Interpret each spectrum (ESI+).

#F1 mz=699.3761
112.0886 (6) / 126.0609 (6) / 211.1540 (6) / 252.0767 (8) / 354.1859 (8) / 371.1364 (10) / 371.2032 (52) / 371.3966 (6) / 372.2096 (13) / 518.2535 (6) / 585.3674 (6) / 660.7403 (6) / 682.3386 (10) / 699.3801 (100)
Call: Not annotated. RT 2.4 min.

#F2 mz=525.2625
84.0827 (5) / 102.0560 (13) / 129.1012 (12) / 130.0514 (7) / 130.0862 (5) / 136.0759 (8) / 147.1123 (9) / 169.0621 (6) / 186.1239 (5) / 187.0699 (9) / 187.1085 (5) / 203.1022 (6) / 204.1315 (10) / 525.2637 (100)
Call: Small ions: 147.1123 C6H15N2O2+, 136.0759 C8H10NO+. RT 2.5 min.

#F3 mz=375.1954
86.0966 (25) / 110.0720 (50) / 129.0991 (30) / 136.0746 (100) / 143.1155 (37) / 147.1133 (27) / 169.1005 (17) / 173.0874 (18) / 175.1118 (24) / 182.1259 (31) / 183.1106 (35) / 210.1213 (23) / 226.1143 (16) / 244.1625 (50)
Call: Small ions: 169.1005 C13H13+, 86.0966 C5H12N+. RT 2.6 min.

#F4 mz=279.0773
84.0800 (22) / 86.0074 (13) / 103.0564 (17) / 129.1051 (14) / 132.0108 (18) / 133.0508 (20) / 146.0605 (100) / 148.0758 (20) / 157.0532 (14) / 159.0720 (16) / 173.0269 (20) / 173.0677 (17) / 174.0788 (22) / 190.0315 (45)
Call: [M+H]+ of C13H14N2O3S, probably O=C(O)C1CSC(Cc2c[nH]c3ccc(O)cc23)N1. RT 2.6 min.
Fragment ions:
- 190.0315 C10H8NOS+ (C3H7NO2 lost)
- 174.0788 C10H10N2O+•
- 173.0269 C7H9O3S+
- 148.0758 C9H10NO+ (*Cc1c[nH]c2ccc(O)cc12)
- 146.0605 C9H8NO+ (*Cc1c[nH]c2ccc(O)cc12)
- 132.0108 C4H6NO2S+ (*C1NC(C(=O)O)CS1)
- 84.0800 C5H10N+
Ranked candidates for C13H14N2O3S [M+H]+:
- O=C(O)C1CSC(Cc2c[nH]c3ccc(O)cc23)N1 71%
- not listed 29%

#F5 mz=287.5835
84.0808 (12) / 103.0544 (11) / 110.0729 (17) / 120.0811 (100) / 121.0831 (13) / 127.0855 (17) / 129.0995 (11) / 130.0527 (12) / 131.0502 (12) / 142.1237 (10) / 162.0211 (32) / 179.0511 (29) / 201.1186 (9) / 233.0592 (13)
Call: Small ions: 84.0808 C5H10N+. RT 2.6 min.

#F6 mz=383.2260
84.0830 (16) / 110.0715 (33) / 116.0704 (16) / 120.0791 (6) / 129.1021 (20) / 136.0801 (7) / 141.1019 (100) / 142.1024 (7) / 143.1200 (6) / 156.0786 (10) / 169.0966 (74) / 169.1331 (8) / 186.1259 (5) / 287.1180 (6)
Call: C18H31N4O5+; most likely C18H30N4O5 as [M+H]+. No structure assigned. RT 2.8 min.
Fragment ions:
- 169.1331 C9H17N2O+
- 169.0966 C8H13N2O2+
- 141.1019 C7H13N2O+
- 129.1021 C6H13N2O+
- 116.0704 C5H10NO2+
- 110.0715 C5H8N3+
Ranked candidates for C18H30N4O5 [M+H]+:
- CC(N)C(=O)N1CCCC1C(=O)NC(C(=O)N1CCCC1C(=O)O)C(C)C (in silico) 11%
- CC(NC(=O)C1CCCN1)C(=O)NC(C(=O)N1CCCC1C(=O)O)C(C)C (in silico) 3%
- not listed 86%

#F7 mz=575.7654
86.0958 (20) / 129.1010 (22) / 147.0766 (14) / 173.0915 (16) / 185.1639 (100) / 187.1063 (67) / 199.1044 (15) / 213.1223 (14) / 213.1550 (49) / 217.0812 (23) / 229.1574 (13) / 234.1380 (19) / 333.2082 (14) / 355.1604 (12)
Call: Small ions: 173.0915 C7H13N2O3+, 86.0958 C5H12N+. RT 2.8 min.

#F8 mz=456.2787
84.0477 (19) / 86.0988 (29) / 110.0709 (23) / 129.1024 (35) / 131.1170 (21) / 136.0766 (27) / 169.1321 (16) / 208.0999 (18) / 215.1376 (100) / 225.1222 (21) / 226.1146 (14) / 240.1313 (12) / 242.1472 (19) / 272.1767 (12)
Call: Tentative composition C21H38N5O6+. The call may need more than this one scan. RT 2.9 min.
Fragment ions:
- 272.1767 C18H24O2+•
- 226.1146 C5H16N5O5+
- 225.1222 C11H17N2O3+
- 208.0999 C14H12N2+•
- 131.1170 C6H15N2O+
- 129.1024 C6H13N2O+
- 110.0709 C5H8N3+

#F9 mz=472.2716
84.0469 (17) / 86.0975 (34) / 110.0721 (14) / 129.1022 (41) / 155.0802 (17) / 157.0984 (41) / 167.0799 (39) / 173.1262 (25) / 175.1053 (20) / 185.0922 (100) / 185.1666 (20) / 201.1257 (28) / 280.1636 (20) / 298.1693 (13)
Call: Small ions: 129.1022 C6H13N2O+. RT 2.9 min.

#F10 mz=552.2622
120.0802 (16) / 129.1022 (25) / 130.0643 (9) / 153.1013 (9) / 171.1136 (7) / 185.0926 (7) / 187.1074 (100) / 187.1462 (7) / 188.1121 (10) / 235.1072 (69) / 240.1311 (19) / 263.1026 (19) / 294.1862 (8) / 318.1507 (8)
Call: Small ions: 130.0643 C9H8N+, 129.1022 C6H13N2O+, 120.0802 C8H10N+. RT 3.0 min.

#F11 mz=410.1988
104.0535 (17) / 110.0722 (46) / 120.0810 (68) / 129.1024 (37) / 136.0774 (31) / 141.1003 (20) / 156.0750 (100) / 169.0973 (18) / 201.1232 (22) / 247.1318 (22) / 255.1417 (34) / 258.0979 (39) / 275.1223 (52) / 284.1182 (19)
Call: Small ions: 129.1024 C6H13N2O+, 120.0810 C8H10N+. RT 3.0 min.

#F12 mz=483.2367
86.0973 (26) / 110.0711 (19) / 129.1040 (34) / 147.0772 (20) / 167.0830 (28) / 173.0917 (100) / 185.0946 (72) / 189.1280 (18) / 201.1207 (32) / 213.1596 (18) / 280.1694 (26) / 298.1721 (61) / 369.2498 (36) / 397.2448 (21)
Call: Small ions: 173.0917 C7H13N2O3+. RT 3.2 min.

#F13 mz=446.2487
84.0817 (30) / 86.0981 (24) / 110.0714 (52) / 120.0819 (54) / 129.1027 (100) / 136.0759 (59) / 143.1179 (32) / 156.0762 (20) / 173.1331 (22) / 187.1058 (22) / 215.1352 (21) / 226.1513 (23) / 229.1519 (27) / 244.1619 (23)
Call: Small ions: 173.1331 C13H17+, 156.0762 C6H10N3O2+, 143.1179 C7H15N2O+, 136.0759 C8H10NO+, 129.1027 C6H13N2O+. RT 3.3 min.

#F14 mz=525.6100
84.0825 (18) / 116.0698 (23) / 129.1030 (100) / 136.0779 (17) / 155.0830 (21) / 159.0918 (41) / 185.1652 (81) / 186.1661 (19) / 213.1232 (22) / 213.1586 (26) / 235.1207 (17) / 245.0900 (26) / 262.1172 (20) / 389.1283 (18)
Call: Small ions: 159.0918 C10H11N2+, 129.1030 C6H13N2O+, 116.0698 C5H10NO2+. RT 3.3 min.

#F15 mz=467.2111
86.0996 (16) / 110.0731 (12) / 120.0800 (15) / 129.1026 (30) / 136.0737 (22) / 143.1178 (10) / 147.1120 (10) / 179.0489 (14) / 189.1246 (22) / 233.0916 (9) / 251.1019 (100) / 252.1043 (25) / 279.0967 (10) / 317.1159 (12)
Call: Small ions: 147.1120 C6H15N2O2+, 129.1026 C6H13N2O+, 120.0800 C8H10N+. RT 3.3 min.

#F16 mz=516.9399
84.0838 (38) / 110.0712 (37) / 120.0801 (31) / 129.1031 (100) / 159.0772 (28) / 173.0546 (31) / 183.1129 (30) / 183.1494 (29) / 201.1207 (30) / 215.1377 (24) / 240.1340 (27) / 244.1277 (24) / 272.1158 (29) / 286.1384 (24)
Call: Small ions: 173.0546 C6H9N2O4+, 120.0801 C8H10N+. RT 3.4 min.

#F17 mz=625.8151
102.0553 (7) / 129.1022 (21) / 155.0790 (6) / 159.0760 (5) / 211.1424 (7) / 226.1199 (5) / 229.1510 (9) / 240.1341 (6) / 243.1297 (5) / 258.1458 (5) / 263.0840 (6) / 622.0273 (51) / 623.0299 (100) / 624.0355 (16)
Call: Small ions: 159.0760 C6H11N2O3+, 129.1022 C6H13N2O+, 102.0553 C4H8NO2+. RT 3.4 min.

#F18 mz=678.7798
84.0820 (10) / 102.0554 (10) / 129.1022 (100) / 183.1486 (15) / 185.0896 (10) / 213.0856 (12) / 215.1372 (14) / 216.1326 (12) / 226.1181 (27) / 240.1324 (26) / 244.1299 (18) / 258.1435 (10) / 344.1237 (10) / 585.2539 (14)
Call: Small ions: 129.1022 C6H13N2O+, 102.0554 C4H8NO2+. RT 3.4 min.

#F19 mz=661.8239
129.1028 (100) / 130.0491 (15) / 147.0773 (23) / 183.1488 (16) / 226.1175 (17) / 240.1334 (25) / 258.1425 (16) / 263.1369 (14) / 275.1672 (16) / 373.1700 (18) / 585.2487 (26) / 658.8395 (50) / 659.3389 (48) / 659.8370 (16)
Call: Small ions: 130.0491 C5H8NO3+, 129.1028 C6H13N2O+. RT 3.4 min.

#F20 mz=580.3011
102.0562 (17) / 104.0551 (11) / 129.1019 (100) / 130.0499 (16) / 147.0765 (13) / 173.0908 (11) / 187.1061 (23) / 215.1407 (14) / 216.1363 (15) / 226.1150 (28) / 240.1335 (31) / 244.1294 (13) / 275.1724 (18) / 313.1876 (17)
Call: Small ions: 130.0499 C5H8NO3+. RT 3.4 min.

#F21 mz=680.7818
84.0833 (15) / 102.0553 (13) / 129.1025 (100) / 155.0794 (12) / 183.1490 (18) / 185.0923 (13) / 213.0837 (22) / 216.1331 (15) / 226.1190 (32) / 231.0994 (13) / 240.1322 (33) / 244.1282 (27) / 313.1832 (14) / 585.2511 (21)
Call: Small ions: 129.1025 C6H13N2O+, 102.0553 C4H8NO2+. RT 3.5 min.

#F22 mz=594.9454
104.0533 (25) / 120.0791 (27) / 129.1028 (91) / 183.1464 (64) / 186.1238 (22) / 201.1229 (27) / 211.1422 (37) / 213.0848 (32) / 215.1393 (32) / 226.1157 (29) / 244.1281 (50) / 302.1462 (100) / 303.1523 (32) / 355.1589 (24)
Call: Small ions: 129.1028 C6H13N2O+. RT 3.5 min.

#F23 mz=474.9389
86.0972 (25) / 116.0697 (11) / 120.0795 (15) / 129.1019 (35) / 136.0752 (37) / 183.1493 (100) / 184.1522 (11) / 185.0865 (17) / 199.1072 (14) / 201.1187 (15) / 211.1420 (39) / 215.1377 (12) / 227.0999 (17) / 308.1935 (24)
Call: Small ions: 116.0697 C5H10NO2+, 86.0972 C5H12N+. RT 3.5 min.

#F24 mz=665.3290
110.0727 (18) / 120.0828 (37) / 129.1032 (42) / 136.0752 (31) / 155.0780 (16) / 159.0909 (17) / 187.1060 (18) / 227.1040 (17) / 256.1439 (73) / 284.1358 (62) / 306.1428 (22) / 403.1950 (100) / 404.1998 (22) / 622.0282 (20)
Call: Small ions: 159.0909 C10H11N2+. RT 3.7 min.

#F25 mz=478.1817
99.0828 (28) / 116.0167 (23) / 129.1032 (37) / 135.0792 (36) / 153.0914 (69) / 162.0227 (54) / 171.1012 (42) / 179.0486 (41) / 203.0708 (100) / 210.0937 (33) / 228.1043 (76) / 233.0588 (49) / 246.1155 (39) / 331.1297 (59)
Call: Small ions: 153.0914 C9H13O2+. RT 3.8 min.

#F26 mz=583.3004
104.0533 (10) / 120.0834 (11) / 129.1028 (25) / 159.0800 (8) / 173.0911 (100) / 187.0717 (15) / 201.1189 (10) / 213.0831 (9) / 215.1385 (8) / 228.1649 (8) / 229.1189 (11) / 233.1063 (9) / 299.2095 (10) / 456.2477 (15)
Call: Small ions: 173.0911 C7H13N2O3+, 129.1028 C6H13N2O+. RT 3.8 min.

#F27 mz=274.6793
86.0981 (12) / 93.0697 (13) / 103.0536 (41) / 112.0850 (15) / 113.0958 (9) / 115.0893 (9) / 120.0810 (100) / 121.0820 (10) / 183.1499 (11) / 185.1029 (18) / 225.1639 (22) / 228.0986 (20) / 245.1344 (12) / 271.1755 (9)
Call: Unassigned. RT 3.8 min.

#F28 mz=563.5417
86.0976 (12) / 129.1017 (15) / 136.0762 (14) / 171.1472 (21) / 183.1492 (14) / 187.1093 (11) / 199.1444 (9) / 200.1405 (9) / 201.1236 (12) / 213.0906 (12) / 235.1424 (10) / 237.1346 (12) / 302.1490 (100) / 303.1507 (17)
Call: Small ions: 136.0762 C8H10NO+. RT 3.8 min.

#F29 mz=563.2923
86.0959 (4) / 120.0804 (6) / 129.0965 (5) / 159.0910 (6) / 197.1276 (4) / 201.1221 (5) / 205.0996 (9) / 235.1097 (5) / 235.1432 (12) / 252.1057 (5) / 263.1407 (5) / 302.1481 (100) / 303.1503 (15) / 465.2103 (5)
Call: Small ions: 159.0910 C10H11N2+, 120.0804 C8H10N+. RT 3.8 min.

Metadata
Sample origin: Mus musculus
MS platform: maXis 4G
Preparation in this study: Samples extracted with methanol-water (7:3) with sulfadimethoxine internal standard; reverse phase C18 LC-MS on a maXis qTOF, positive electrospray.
Material: stomach
Treatment: vehicle
Extract: methanol-water (7:3)
Project: Bile acids gavage experiment
